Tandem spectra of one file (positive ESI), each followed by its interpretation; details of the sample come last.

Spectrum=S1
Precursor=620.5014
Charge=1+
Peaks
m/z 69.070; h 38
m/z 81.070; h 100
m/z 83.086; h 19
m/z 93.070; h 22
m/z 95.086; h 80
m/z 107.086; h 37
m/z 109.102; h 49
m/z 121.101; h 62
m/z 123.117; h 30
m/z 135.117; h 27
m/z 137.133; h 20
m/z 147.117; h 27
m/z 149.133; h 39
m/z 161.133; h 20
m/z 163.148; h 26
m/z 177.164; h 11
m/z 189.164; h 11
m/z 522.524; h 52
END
Likely formula C34H70NO6P ([M+H]+, ion C34H71NO6P+). Class: Sphingolipids. This scan alone may not settle the call. RT 1131 s.
Fragment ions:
522.524 C34H68NO2+ loss of H3PO4
189.164 C14H21+
177.164 C13H21+
163.148 C12H19+
161.133 C12H17+
149.133 C11H17+
147.117 C11H15+
137.133 C10H17+
135.117 C10H15+
123.117 C9H15+
121.101 C9H13+
109.102 C8H13+
107.086 C8H11+
95.086 C7H11+
93.070 C7H9+
83.086 C6H11+
81.070 C6H9+
69.070 C5H9+

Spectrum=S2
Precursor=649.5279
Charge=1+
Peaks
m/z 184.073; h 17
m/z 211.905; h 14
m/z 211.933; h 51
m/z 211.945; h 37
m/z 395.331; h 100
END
Tentative composition C35H74N2O6P+. RT 1134 s.

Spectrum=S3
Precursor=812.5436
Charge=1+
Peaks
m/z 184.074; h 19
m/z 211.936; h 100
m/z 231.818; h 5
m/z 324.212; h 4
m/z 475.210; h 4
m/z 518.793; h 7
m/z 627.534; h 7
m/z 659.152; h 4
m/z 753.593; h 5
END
Tentative composition C44H79NO10P+. This scan alone may not settle the call. RT 1147 s.

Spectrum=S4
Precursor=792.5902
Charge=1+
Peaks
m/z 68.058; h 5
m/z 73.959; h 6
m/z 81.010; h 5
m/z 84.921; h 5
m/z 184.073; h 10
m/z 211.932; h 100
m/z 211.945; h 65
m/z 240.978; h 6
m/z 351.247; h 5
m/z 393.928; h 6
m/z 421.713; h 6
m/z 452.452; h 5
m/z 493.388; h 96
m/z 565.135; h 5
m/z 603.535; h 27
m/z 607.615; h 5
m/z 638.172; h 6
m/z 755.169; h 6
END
Tentative composition C46H83NO7P+. Much of the strong signal is not assigned to this ion. RT 1152 s.

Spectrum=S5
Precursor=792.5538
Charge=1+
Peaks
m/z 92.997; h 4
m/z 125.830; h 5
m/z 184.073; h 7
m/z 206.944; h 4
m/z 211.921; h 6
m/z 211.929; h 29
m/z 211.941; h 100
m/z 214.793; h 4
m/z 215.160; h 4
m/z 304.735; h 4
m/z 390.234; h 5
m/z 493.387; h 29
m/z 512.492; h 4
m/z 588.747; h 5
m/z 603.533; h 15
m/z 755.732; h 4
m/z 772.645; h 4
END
Tentative composition C45H79NO8P+. Much of the strong signal is not assigned to this ion. RT 1155 s.

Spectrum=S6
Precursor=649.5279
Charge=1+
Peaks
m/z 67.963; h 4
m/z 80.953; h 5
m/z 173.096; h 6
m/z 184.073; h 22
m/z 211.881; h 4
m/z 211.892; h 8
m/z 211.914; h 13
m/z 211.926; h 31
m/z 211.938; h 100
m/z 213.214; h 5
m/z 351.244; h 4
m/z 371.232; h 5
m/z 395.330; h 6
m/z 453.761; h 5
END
Tentative composition C35H74N2O6P+. This scan alone may not settle the call. Much of the strong signal is not assigned to this ion. RT 1160 s.

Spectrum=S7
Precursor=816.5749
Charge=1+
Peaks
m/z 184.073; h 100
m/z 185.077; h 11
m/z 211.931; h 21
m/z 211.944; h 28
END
Likely the lipid PC 36:3;O2 (C44H82NO10P, [M+H]+). RT 1166 s.

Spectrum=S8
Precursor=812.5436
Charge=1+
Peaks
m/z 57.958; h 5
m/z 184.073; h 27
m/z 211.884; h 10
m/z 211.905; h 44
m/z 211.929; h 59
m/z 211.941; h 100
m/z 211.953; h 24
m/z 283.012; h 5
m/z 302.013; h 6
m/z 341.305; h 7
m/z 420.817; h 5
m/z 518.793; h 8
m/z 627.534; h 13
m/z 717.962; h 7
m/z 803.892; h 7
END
Tentative composition C44H79NO10P+. This scan alone may not settle the call. Much of the strong signal is not assigned to this ion. RT 1173 s.

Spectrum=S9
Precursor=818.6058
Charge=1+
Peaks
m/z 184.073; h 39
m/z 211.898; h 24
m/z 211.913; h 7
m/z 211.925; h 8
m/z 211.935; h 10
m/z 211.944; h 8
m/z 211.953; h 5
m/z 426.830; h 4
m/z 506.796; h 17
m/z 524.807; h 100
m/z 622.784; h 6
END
Tentative composition C48H85NO7P+. This spectrum alone may not be enough to confirm it. Much of the strong signal is not assigned to this ion. RT 1175 s.

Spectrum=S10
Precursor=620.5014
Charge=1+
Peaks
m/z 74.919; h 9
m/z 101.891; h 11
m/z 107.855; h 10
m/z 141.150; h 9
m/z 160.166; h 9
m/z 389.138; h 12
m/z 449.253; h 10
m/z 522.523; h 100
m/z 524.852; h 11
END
Likely the lipid CerP 34:0;O2 (C34H70NO6P, [M+H]+). RT 1177 s.
Fragment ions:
522.523 C34H68NO2+ loss of H3PO4

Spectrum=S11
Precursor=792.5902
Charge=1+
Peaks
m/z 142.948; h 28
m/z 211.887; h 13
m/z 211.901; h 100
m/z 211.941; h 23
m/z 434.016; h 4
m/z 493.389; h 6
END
Tentative composition C46H83NO7P+. This scan alone may not settle the call. Much of the strong signal is not assigned to this ion. RT 1179 s.

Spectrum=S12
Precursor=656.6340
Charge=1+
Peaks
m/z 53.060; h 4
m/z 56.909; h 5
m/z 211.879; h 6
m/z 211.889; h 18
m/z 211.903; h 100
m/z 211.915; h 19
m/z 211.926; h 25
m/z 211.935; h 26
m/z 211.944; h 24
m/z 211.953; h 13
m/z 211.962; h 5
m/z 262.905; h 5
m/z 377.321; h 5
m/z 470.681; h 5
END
Likely inorganic or metal-containing ion. RT 1180 s.

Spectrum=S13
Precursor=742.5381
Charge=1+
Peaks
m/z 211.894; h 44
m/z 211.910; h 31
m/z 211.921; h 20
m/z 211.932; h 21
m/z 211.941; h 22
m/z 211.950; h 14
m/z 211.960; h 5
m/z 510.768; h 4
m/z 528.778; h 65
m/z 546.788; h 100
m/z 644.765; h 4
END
Tentative composition C41H77NO8P+. This scan alone may not settle the call. Much of the strong signal is not assigned to this ion. RT 1182 s.

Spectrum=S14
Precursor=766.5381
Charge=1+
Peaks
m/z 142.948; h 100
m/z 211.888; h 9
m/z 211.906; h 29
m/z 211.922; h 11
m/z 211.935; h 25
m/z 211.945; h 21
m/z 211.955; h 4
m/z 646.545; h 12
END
Tentative composition C43H77NO8P+. This scan alone may not settle the call. Much of the strong signal is not assigned to this ion. RT 1184 s.

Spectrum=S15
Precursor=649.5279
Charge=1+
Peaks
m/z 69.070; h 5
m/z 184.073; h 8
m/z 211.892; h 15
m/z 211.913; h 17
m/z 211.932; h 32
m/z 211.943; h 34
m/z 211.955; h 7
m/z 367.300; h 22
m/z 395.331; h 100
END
Tentative composition C35H74N2O6P+. RT 1187 s.

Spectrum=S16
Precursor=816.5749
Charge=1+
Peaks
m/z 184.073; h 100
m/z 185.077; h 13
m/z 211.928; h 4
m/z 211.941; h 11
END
Likely the lipid PC 36:3;O2 (C44H82NO10P, [M+H]+). RT 1192 s.

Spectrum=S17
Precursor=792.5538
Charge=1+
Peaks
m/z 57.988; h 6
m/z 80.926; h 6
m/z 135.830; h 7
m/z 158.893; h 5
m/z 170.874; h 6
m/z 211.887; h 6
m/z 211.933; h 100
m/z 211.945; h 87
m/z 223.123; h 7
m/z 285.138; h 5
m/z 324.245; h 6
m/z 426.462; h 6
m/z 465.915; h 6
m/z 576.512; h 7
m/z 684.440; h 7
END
Tentative composition C45H79NO8P+. Much of the strong signal is not assigned to this ion. RT 1207 s.

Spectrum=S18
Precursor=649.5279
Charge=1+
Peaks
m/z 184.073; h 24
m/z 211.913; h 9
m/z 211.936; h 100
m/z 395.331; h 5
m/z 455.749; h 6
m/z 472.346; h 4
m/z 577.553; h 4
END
Tentative composition C35H74N2O6P+. Much of the strong signal is not assigned to this ion. RT 1213 s.

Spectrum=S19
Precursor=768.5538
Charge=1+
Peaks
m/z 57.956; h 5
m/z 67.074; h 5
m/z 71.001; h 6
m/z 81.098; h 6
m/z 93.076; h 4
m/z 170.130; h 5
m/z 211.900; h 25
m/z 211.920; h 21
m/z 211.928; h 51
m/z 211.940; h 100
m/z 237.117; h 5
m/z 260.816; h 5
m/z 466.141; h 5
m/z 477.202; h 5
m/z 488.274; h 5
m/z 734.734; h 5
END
Tentative composition C43H79NO8P+. This scan alone may not settle the call. Much of the strong signal is not assigned to this ion. RT 1215 s.

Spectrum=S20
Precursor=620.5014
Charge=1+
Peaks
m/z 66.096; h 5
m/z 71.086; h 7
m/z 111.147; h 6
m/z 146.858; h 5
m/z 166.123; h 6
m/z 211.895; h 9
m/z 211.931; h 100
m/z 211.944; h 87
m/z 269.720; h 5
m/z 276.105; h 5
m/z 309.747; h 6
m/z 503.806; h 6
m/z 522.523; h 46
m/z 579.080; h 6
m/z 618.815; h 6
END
Composition C34H71NO6P+; not identified further. Much of the strong signal is not assigned to this ion. RT 1216 s.

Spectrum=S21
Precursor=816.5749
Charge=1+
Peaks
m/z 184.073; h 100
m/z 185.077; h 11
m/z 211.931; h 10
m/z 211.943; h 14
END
Likely the lipid PC 36:3;O2 (C44H82NO10P, [M+H]+). RT 1219 s.

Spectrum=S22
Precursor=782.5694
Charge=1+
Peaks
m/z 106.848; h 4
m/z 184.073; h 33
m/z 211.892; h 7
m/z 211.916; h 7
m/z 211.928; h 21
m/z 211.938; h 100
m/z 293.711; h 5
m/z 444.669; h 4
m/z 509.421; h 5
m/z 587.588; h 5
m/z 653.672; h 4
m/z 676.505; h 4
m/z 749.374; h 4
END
Tentative composition C44H81NO8P+. Much of the strong signal is not assigned to this ion. RT 1221 s.

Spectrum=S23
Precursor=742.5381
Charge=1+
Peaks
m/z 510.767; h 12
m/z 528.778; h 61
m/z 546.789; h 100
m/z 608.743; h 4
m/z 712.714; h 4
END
Tentative composition C41H77NO8P+. This spectrum alone may not be enough to confirm it. Much of the strong signal is not assigned to this ion. RT 1222 s.

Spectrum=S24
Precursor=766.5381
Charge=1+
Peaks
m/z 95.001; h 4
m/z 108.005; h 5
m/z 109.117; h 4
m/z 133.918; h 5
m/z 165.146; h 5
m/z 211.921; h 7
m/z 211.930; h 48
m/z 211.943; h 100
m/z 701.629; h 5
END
Tentative composition C43H77NO8P+. Much of the strong signal is not assigned to this ion. RT 1237 s.

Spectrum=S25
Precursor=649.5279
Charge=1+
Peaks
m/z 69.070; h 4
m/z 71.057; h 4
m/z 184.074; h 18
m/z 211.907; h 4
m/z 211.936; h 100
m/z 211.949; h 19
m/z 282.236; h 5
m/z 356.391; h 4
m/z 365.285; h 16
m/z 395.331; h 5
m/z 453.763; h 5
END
Tentative composition C35H74N2O6P+. Much of the strong signal is not assigned to this ion. RT 1239 s.

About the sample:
Species: Saccharomyces cerevisiae
Acquired on: Q Exactive
Run details: method: LC-MS PRM, Q Exactive HF, C18 reverse phase; material: yeast lipid extract spiked with target lipid standards
Project: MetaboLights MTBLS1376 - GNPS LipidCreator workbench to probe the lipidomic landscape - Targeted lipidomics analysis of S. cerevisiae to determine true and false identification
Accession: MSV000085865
